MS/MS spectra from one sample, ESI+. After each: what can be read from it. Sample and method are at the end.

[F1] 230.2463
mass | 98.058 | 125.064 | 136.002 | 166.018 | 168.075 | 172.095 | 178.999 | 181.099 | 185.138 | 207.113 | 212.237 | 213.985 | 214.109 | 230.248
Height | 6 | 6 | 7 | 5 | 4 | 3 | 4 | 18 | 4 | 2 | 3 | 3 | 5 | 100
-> Tentative composition C14H32NO+. A better scan would help confirm this. Eluted at 3.5 min.

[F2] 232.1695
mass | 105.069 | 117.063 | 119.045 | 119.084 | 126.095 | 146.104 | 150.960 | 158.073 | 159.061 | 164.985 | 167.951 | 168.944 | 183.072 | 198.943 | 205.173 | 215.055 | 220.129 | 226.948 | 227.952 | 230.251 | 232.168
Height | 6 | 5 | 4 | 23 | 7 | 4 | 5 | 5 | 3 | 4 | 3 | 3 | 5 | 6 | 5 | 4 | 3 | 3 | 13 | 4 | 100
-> Tentative composition C15H22NO+. A better scan would help confirm this. Eluted at 3.7 min.

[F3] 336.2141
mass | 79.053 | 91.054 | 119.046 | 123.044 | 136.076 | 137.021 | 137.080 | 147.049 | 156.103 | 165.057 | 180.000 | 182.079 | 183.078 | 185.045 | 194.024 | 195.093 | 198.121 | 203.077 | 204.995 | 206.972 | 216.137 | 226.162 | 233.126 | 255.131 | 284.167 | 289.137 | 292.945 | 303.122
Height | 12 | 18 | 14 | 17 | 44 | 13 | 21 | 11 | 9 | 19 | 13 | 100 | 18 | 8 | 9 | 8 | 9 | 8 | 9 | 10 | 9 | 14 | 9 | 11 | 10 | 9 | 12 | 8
ion | C6H7+ | C7H7+ | - | C7H7O2+ | C8H10NO+ | C7H5O3+ | - | - | - | - | - | C9H12NO3+ | C13H11O+ | - | - | - | - | - | - | - | C14H18NO+ | - | - | - | - | - | - | -
-> [M+H]+ of C19H29NO4; a weak lead is C10:0 N-Acyl Tyrosine, CCCCCCCCCC(=O)NC(Cc1ccc(O)cc1)C(=O)O or something close to it. Eluted at 3.8 min.
Chance of each structure for C19H29NO4 [M+H]+: C10:0 N-Acyl Tyrosine, CCCCCCCCCC(=O)NC(Cc1ccc(O)cc1)C(=O)O, p=14%; none of these, p=86%

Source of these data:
Sample origin: Enterococcus faecium
Instrument: maXis 4G
Extract: solid-phase extraction, methanol eluate
Medium: tryptic soy broth
Material: culture supernatant
Study: AMG Bloom Attack
